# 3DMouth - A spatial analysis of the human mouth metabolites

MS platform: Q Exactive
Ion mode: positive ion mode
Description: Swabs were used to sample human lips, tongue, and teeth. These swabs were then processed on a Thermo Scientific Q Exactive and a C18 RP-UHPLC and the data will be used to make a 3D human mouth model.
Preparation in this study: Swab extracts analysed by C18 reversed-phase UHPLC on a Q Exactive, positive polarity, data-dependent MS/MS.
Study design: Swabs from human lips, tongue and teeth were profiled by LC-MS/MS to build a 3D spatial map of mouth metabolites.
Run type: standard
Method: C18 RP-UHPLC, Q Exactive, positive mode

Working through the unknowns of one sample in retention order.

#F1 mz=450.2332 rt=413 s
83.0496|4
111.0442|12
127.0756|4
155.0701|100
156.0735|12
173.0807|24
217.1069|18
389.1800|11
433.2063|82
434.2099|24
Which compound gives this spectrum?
Losses from the precursor: NH3 to 433.2063. Likely 1,4,7,14,17,20-hexaoxacyclohexacosane-8,13,21,26-tetrone, O=C1CCCCC(=O)OCCOCCOC(=O)CCCCC(=O)OCCOCCO1 (C20H32O10, [M+NH4]+). Likely class: Carboxylic acids and derivatives.
Ranked candidates for C20H32O10 [M+NH4]+: 1,4,7,14,17,20-hexaoxacyclohexacosane-8,13,21,26-tetrone, O=C1CCCCC(=O)OCCOCCOC(=O)CCCCC(=O)OCCOCCO1: 74% | other: 26%

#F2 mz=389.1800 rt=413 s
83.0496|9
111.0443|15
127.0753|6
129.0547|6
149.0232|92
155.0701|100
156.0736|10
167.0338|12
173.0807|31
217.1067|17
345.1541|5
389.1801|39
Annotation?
[M+H]+ of C18H28O9; best candidate, uncertain: 1,4,7,14,17-pentaoxacyclotricosane-8,13,18,23-tetrone, O=C1CCCCC(=O)OCCOC(=O)CCCCC(=O)OCCOCCO1.
Ranked candidates for C18H28O9 [M+H]+: 1,4,7,14,17-pentaoxacyclotricosane-8,13,18,23-tetrone, O=C1CCCCC(=O)OCCOC(=O)CCCCC(=O)OCCOCCO1: 65% | other: 35%

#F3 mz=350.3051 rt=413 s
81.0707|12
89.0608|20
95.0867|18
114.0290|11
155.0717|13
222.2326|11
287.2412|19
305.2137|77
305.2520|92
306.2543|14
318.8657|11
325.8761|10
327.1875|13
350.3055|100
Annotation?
Tentative composition C22H40NO2+. A better scan would help confirm this.

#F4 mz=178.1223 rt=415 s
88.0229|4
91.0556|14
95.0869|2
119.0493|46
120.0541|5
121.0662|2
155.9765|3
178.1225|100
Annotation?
Losses from the precursor: C3H9N to 119.0493. Ion formula C11H16NO+; adduct and structure open. A better scan would help confirm this.

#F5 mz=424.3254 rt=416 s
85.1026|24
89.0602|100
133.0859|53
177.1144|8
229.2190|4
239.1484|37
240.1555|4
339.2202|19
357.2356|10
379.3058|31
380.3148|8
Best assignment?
Losses from the precursor: CH3NO to 379.3058. Tentative composition C21H46NO7+.
Ranked candidates for C21H42O7 [M+NH4]+: CCCCCCCCCCOCCOCCOCCOCCOCCOC=O (in silico): 13% | other: 87%

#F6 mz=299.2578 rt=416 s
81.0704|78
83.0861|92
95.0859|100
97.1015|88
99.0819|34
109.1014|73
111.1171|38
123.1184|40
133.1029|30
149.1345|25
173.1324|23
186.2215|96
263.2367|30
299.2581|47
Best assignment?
Losses from the precursor: 2 H2O to 263.2367. Ion C18H35O3+, likely [M+H]+ of C18H34O3; structure open.
Ranked candidates for C18H34O3 [M+H]+: FA 18:1+1O, CCCCCCCCC1OC1CCCCCCCC(=O)O: 10% | other: 90%

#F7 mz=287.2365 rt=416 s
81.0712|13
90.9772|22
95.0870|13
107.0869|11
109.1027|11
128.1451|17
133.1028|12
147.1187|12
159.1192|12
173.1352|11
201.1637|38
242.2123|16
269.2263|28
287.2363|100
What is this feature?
Losses from the precursor: H2O to 269.2263. Ion formula C20H31O+; adduct and structure open. A better scan would help confirm this.

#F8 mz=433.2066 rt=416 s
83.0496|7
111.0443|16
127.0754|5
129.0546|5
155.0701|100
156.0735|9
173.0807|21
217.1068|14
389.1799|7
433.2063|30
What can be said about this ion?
[M+H]+ of C20H32O10; best candidate, uncertain: 1,4,7,14,17,20-hexaoxacyclohexacosane-8,13,21,26-tetrone, O=C1CCCCC(=O)OCCOCCOC(=O)CCCCC(=O)OCCOCCO1. Likely class: Carboxylic acids and derivatives.
Ranked candidates for C20H32O10 [M+H]+: 1,4,7,14,17,20-hexaoxacyclohexacosane-8,13,21,26-tetrone, O=C1CCCCC(=O)OCCOCCOC(=O)CCCCC(=O)OCCOCCO1: 67% | other: 33%

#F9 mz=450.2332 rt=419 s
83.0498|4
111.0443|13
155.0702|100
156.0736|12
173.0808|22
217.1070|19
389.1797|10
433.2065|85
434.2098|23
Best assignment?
Losses from the precursor: NH3 to 433.2065. Likely 1,4,7,14,17,20-hexaoxacyclohexacosane-8,13,21,26-tetrone, O=C1CCCCC(=O)OCCOCCOC(=O)CCCCC(=O)OCCOCCO1 (C20H32O10, [M+NH4]+). Likely class: Carboxylic acids and derivatives.
Ranked candidates for C20H32O10 [M+NH4]+: 1,4,7,14,17,20-hexaoxacyclohexacosane-8,13,21,26-tetrone, O=C1CCCCC(=O)OCCOCCOC(=O)CCCCC(=O)OCCOCCO1: 74% | other: 26%

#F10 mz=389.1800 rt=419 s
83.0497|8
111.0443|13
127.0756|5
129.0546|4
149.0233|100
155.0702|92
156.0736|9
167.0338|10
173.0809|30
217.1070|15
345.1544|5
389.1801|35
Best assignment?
[M+H]+ of C18H28O9; best candidate, uncertain: 1,4,7,14,17-pentaoxacyclotricosane-8,13,18,23-tetrone, O=C1CCCCC(=O)OCCOC(=O)CCCCC(=O)OCCOCCO1.
Ranked candidates for C18H28O9 [M+H]+: 1,4,7,14,17-pentaoxacyclotricosane-8,13,18,23-tetrone, O=C1CCCCC(=O)OCCOC(=O)CCCCC(=O)OCCOCCO1: 65% | other: 35%

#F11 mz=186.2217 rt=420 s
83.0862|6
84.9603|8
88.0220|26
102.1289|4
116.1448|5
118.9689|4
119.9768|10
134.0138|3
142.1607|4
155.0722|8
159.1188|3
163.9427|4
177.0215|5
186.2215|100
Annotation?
Tentative composition C12H28N+. A better scan would help confirm this.

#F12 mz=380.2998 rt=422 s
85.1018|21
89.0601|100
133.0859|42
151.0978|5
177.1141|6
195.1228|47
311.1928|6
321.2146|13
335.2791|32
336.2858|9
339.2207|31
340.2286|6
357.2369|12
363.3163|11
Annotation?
Losses from the precursor: CH3NO to 335.2791. Ion C19H42NO6+, likely [M+NH4]+ of C19H38O6; structure open. A better scan would help confirm this.
Ranked candidates for C19H38O6 [M+NH4]+: CCCCCCCCCCOCCOCCOCCOCCOC=O (in silico): 15% | other: 85%

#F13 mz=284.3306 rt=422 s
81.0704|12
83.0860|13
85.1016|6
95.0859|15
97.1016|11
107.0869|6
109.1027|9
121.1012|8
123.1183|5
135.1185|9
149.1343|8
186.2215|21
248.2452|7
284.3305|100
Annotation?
Tentative composition C19H42N+. A better scan would help confirm this.

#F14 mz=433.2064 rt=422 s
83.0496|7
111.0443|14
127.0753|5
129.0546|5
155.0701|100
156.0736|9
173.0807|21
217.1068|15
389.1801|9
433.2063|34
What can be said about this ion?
[M+H]+ of C20H32O10; best candidate, uncertain: 1,4,7,14,17,20-hexaoxacyclohexacosane-8,13,21,26-tetrone, O=C1CCCCC(=O)OCCOCCOC(=O)CCCCC(=O)OCCOCCO1.
Ranked candidates for C20H32O10 [M+H]+: 1,4,7,14,17,20-hexaoxacyclohexacosane-8,13,21,26-tetrone, O=C1CCCCC(=O)OCCOCCOC(=O)CCCCC(=O)OCCOCCO1: 67% | other: 33%

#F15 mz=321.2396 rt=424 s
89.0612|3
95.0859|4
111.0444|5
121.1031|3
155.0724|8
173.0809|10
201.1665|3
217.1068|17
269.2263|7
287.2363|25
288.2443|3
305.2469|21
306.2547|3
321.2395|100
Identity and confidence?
Tentative composition C18H34NaO3+. A better scan would help confirm this.

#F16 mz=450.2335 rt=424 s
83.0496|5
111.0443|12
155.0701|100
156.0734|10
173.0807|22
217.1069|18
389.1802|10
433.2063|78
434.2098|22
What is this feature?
Losses from the precursor: NH3 to 433.2063. Likely 1,4,7,14,17,20-hexaoxacyclohexacosane-8,13,21,26-tetrone, O=C1CCCCC(=O)OCCOCCOC(=O)CCCCC(=O)OCCOCCO1 (C20H32O10, [M+NH4]+). Likely class: Carboxylic acids and derivatives.
Ranked candidates for C20H32O10 [M+NH4]+: 1,4,7,14,17,20-hexaoxacyclohexacosane-8,13,21,26-tetrone, O=C1CCCCC(=O)OCCOCCOC(=O)CCCCC(=O)OCCOCCO1: 74% | other: 26%

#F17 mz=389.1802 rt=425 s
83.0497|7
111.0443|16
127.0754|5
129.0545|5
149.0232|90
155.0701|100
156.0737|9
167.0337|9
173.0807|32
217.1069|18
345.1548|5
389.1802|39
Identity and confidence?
[M+H]+ of C18H28O9; best candidate, uncertain: 1,4,7,14,17-pentaoxacyclotricosane-8,13,18,23-tetrone, O=C1CCCCC(=O)OCCOC(=O)CCCCC(=O)OCCOCCO1.
Ranked candidates for C18H28O9 [M+H]+: 1,4,7,14,17-pentaoxacyclotricosane-8,13,18,23-tetrone, O=C1CCCCC(=O)OCCOC(=O)CCCCC(=O)OCCOCCO1: 65% | other: 35%

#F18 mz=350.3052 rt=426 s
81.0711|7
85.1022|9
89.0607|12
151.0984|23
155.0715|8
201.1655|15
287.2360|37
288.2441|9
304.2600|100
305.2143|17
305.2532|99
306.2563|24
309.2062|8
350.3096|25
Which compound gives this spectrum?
Tentative composition C22H40NO2+. A better scan would help confirm this.

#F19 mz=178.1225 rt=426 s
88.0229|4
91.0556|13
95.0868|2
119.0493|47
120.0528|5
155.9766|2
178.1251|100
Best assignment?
Losses from the precursor: C3H9N to 119.0493. Small ions: 91.0556 C7H7+. Possible markers: 91.0556 (benzyl or tropylium). Tentative formulas, best first: C11H16NO+ 0.78. The first would be C11H15NO as [M+H]+. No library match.

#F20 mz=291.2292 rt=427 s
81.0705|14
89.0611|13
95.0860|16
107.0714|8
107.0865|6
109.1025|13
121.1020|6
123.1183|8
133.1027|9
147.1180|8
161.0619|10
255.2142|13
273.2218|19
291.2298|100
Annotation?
Small ions: 123.1183 C9H15+, 109.1025 C8H13+, 95.0860 C7H11+, 89.0611 C4H9O2+, 81.0705 C6H9+. Possible markers: 89.0611 (polyethylene glycol unit). No confident formula. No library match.

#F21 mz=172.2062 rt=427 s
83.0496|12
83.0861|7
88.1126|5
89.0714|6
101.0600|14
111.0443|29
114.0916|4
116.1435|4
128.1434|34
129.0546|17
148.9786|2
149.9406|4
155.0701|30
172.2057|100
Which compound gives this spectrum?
Losses from the precursor: C4H8 to 116.1435. Tentative composition C11H26N+. The call may need more than this one scan.

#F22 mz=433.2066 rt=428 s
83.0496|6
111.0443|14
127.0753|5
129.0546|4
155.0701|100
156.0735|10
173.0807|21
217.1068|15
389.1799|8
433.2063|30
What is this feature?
[M+H]+ of C20H32O10; best candidate, uncertain: 1,4,7,14,17,20-hexaoxacyclohexacosane-8,13,21,26-tetrone, O=C1CCCCC(=O)OCCOCCOC(=O)CCCCC(=O)OCCOCCO1.
Ranked candidates for C20H32O10 [M+H]+: 1,4,7,14,17,20-hexaoxacyclohexacosane-8,13,21,26-tetrone, O=C1CCCCC(=O)OCCOCCOC(=O)CCCCC(=O)OCCOCCO1: 67% | other: 33%

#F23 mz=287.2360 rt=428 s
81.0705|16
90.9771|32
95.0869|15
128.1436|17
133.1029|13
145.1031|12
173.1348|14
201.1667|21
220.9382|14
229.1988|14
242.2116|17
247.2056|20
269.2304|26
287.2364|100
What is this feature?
Ion formula C20H31O+; adduct and structure open.

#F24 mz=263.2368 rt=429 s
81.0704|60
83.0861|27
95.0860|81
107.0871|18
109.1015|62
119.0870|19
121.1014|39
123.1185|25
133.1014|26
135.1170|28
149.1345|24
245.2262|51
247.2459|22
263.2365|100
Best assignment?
Losses from the precursor: H2O to 245.2262. Ion formula C18H31O+; adduct and structure open.

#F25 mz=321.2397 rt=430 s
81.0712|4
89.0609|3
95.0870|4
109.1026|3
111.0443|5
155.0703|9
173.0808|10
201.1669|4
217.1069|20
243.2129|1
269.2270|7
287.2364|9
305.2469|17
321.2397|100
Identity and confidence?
Tentative composition C18H34NaO3+. A better scan would help confirm this.

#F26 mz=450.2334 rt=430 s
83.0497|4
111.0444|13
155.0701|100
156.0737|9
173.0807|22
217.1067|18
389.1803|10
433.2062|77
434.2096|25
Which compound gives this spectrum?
Losses from the precursor: NH3 to 433.2062. Likely 1,4,7,14,17,20-hexaoxacyclohexacosane-8,13,21,26-tetrone, O=C1CCCCC(=O)OCCOCCOC(=O)CCCCC(=O)OCCOCCO1 (C20H32O10, [M+NH4]+).
Ranked candidates for C20H32O10 [M+NH4]+: 1,4,7,14,17,20-hexaoxacyclohexacosane-8,13,21,26-tetrone, O=C1CCCCC(=O)OCCOCCOC(=O)CCCCC(=O)OCCOCCO1: 74% | other: 26%

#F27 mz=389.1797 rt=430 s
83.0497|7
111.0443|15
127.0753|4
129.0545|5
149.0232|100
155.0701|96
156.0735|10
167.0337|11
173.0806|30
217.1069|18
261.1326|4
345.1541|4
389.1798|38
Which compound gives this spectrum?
[M+H]+ of C18H28O9; best candidate, uncertain: 1,4,7,14,17-pentaoxacyclotricosane-8,13,18,23-tetrone, O=C1CCCCC(=O)OCCOC(=O)CCCCC(=O)OCCOCCO1.
Ranked candidates for C18H28O9 [M+H]+: 1,4,7,14,17-pentaoxacyclotricosane-8,13,18,23-tetrone, O=C1CCCCC(=O)OCCOC(=O)CCCCC(=O)OCCOCCO1: 65% | other: 35%

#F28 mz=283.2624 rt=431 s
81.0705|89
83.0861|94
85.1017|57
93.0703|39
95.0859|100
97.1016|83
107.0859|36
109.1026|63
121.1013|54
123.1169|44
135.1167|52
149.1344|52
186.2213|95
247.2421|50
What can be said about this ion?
Losses from the precursor: 2 H2O to 247.2421. Ion formula C18H35O2+; adduct and structure open. A better scan would help confirm this.

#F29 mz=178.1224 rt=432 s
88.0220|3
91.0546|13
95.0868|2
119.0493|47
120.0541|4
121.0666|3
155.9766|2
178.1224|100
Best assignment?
Losses from the precursor: C3H9N to 119.0493. Ion formula C11H16NO+; adduct and structure open. A better scan would help confirm this.
